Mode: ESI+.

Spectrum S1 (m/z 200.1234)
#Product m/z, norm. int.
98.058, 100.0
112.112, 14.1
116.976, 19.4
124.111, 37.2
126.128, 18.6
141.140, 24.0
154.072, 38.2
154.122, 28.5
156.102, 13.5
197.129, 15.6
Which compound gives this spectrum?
Fragments with one fitting formula: 126.128 C8H16N+, 112.112 C7H14N+. RT 5.0 min.

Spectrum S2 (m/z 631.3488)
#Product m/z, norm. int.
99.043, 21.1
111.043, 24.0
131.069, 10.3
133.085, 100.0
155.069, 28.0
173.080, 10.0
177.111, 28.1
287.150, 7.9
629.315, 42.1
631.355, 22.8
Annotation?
Likely formula C28H54O15 ([M+H]+, ion C28H55O15+). Estimated probability 0.72. RT 5.0 min.
Fragment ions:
  m/z 99.043 C5H7O2+
  m/z 111.043 C6H7O2+
  m/z 131.069 C6H11O3+
  m/z 133.085 C6H13O3+
  m/z 155.069 C8H11O3+
  m/z 173.080 C8H13O4+
  m/z 177.111 C8H17O4+
  m/z 287.150 C14H23O6+
  m/z 631.355 precursor
Structure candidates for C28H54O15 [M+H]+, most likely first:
  OCCOCCOCCOCCOCCOCCOC1COC2C(OCCOCCOCCOCCOCCO)COC12 (in silico) 5%
  O=C(O)CCCCC(=O)OCCOCCOCCOCCOCCOCCOCCOCCOCCOCCOCCO 4%
  O=C(CCCCC(=O)OCCOCCOCCOCCOCCOCCO)OCCOCCOCCOCCOCCO (in silico) 3%
  none of these 88%

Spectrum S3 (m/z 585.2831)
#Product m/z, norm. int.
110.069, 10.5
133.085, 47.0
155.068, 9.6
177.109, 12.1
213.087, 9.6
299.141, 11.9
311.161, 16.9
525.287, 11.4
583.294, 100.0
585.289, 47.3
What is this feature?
Tentative composition C24H50KO13+. This ion alone may not settle the call. RT 5.0 min.

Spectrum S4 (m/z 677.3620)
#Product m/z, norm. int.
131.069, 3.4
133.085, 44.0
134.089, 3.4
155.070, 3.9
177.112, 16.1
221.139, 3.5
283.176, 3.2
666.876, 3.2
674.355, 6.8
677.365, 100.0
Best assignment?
Tentative formulas, best first: C40H53O9+, score 0.11. RT 5.9 min.

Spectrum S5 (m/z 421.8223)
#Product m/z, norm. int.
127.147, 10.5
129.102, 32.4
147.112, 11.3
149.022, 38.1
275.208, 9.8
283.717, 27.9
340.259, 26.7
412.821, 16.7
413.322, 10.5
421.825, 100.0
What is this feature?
Fragments with one fitting formula: 127.147 C9H19+. RT 5.9 min.

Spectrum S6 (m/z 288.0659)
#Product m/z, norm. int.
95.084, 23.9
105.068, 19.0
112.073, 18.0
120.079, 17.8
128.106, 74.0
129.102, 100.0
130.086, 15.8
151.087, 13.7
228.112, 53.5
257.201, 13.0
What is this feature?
No confident match or formula. RT 5.7 min.

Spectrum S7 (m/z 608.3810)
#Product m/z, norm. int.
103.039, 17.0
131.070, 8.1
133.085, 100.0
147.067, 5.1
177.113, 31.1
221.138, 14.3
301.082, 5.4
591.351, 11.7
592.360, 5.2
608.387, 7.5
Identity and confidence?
[M+NH4]+ of C26H54O14, probably HO-PEG13-OH, OCCOCCOCCOCCOCCOCCOCCOCCOCCOCCOCCOCCOCCO. Estimated probability 0.76. RT 5.1 min.
Fragment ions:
  m/z 103.039 C4H7O3+
  m/z 131.070 C6H11O3+
  m/z 133.085 C6H13O3+ from *CCOCCOCCO
  m/z 177.113 C8H17O4+ from *CCOCCOCCOCCO
  m/z 221.138 C10H21O5+ from *CCOCCOCCOCCOCCO
  m/z 591.351 C26H55O14+
  m/z 608.387 precursor
Structure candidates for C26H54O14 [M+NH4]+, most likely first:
  HO-PEG13-OH, OCCOCCOCCOCCOCCOCCOCCOCCOCCOCCOCCOCCOCCO 76%
  none of these 24%

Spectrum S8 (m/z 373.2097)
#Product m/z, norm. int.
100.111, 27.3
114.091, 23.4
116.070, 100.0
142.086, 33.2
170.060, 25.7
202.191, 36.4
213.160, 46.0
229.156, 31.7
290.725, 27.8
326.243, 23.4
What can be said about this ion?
Fragments with one fitting formula: 116.070 C5H10NO2+, 100.111 C6H14N+. RT 5.5 min.

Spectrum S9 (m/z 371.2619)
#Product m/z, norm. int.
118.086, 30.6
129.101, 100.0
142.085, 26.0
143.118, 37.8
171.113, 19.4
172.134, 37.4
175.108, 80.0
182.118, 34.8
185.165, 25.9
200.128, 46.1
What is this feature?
Tentative formulas, best first: C18H35N4O4+, score 0.10. Fragments with one fitting formula: 118.086 C5H12NO2+. RT 5.9 min.

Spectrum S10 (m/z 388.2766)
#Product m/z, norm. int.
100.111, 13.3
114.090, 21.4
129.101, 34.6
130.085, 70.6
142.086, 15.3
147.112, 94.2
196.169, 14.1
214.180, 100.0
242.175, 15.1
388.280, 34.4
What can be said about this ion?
Likely formula C19H37N3O5 ([M+H]+, ion C19H38N3O5+). This scan alone may not settle the call. Estimated probability 0.72. RT 5.5 min.
Fragment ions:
  m/z 100.111 C6H14N+
  m/z 114.090 C6H12NO+
  m/z 129.101 C6H13N2O+
  m/z 130.085 C6H12NO2+
  m/z 142.086 C7H12NO2+
  m/z 147.112 C6H15N2O2+
  m/z 196.169 C12H22NO+
  m/z 214.180 C12H24NO2+
  m/z 242.175 C13H24NO3+
  m/z 388.280 precursor
Structure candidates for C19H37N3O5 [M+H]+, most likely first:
  CCCCCC(O)CC(=O)NC(C(=O)NC(CCCCN)C(=O)O)C(C)C (in silico) 14%
  none of these 86%

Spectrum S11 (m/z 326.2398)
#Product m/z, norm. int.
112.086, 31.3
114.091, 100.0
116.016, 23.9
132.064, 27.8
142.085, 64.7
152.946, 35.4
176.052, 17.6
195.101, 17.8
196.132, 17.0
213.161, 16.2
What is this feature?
Fragments with one fitting formula: 132.064 C5H10NO3+. RT 5.1 min.

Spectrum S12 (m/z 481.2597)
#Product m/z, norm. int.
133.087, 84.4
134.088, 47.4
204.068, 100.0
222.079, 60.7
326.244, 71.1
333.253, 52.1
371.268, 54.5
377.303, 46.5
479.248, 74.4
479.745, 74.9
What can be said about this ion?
Tentative composition C20H42NaO11+. This scan alone may not settle the call. RT 5.8 min.

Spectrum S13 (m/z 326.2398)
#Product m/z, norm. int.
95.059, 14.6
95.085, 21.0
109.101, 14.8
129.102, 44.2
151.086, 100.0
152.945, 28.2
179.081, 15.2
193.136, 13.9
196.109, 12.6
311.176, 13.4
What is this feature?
Tentative formulas, best first: C17H32N3O3+, score 0.08. RT 5.8 min.

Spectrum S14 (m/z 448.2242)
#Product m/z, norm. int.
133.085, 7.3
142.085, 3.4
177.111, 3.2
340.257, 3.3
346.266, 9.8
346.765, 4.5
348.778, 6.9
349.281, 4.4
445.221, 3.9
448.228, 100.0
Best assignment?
Unknown. RT 5.6 min.

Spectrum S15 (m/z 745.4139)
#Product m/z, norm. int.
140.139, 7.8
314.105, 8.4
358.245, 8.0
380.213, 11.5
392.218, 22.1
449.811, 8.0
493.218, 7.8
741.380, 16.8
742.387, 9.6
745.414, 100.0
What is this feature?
Tentative composition C32H66NaO17+. This ion alone may not settle the call. RT 5.5 min.

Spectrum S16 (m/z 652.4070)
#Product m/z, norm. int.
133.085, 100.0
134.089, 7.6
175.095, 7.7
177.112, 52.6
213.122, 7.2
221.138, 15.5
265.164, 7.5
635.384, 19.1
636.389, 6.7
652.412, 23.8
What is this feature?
[M+NH4]+ of C28H58O15; best candidate, uncertain: HO-PEG14-OH, OCCOCCOCCOCCOCCOCCOCCOCCOCCOCCOCCOCCOCCOCCO. Class: Organooxygen compounds. Estimated probability 0.51. RT 5.2 min.
Fragment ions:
  m/z 133.085 C6H13O3+
  m/z 175.095 C8H15O4+
  m/z 177.112 C8H17O4+
  m/z 221.138 C10H21O5+
  m/z 265.164 C12H25O6+
  m/z 635.384 C28H59O15+
  m/z 652.412 precursor
Structure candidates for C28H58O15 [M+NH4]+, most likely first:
  HO-PEG14-OH, OCCOCCOCCOCCOCCOCCOCCOCCOCCOCCOCCOCCOCCOCCO 51%
  none of these 49%

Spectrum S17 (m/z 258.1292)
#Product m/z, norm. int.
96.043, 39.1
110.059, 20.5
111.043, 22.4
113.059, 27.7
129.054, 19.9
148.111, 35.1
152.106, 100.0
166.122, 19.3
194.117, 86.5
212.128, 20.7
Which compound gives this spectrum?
Likely formula C12H19NO5 ([M+H]+, ion C12H20NO5+). Estimated probability 0.73. RT 5.4 min.
Fragment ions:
  m/z 96.043 C5H6NO+
  m/z 110.059 C6H8NO+
  m/z 111.043 C6H7O2+
  m/z 113.059 C6H9O2+
  m/z 129.054 C6H9O3+
  m/z 148.111 C10H14N+
  m/z 152.106 C9H14NO+
  m/z 166.122 C10H16NO+
  m/z 194.117 C11H16NO2+
  m/z 212.128 C11H18NO3+

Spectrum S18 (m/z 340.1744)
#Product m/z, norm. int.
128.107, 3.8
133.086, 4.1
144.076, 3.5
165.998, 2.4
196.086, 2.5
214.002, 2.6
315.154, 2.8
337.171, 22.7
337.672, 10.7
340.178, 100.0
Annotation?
No annotation. RT 5.2 min.

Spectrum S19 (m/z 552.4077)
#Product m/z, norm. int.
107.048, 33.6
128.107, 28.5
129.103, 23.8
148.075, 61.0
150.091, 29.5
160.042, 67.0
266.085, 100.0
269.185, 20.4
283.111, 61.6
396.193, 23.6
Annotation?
No annotation. RT 5.8 min.

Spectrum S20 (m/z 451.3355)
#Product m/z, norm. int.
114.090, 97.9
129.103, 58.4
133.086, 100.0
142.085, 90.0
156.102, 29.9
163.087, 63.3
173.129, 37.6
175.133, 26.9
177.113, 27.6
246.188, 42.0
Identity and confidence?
Fragments with one fitting formula: 129.103 C6H13N2O+. RT 5.8 min.

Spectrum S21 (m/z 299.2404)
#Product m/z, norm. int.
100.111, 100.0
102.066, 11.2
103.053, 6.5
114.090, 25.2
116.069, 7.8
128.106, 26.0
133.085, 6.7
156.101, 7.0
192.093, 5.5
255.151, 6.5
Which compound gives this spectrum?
Fragments with one fitting formula: 116.069 C5H10NO2+, 100.111 C6H14N+. RT 5.1 min.

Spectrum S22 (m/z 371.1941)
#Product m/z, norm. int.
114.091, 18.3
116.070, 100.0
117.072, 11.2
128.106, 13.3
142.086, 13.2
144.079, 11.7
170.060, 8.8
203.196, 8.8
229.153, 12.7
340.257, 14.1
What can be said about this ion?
Tentative formulas, best first: C21H27N2O4+, score 0.24. Fragments with one fitting formula: 116.070 C5H10NO2+. RT 5.3 min.

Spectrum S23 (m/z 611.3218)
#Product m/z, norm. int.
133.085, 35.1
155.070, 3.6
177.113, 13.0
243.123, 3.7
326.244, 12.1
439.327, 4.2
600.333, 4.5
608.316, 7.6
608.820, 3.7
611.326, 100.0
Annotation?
Tentative formulas, best first: C28H51O14+, score 0.20. RT 5.7 min.

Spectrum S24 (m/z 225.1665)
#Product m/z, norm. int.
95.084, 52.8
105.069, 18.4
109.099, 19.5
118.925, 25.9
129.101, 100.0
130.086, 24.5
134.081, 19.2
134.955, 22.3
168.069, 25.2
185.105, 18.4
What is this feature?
Not annotated. RT 5.8 min.

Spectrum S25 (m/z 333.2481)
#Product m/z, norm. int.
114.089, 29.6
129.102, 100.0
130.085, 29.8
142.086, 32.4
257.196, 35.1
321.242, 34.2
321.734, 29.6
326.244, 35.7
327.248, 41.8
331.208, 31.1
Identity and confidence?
No confident match or formula. RT 5.8 min.

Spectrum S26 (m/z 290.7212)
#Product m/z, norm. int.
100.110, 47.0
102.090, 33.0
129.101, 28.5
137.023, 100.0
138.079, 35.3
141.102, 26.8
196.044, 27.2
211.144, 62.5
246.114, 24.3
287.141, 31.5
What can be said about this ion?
Unknown. RT 5.5 min.

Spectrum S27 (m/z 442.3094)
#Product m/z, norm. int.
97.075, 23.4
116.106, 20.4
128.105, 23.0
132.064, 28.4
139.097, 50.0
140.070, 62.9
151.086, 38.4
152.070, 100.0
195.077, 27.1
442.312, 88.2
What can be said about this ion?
Fragments with one fitting formula: 132.064 C5H10NO3+. RT 5.1 min.

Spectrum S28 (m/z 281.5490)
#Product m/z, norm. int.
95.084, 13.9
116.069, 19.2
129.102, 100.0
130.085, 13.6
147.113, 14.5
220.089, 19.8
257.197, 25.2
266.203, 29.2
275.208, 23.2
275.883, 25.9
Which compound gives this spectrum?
Unassigned. RT 5.9 min.

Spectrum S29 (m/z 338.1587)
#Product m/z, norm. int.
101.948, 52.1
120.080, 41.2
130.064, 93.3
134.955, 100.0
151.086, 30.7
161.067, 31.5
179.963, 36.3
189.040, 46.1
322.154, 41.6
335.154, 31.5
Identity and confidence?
Not annotated. RT 5.0 min.

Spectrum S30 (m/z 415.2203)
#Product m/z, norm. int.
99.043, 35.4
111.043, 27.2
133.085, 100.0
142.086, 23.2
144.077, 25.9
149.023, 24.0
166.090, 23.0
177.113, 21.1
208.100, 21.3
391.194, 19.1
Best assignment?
Tentative formulas, best first: C23H31N2O5+, score 0.31. RT 5.4 min.

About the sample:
Organism: Photorhabdus or Xenorhabdus
Mass spectrometer: impact
Preparation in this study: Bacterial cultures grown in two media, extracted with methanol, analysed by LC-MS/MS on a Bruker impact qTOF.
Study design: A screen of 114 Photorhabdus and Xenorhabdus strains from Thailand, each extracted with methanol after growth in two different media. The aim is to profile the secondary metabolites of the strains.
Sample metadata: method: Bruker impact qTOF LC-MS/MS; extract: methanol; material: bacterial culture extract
Data set: PhotoXeno Thai screen
Tags: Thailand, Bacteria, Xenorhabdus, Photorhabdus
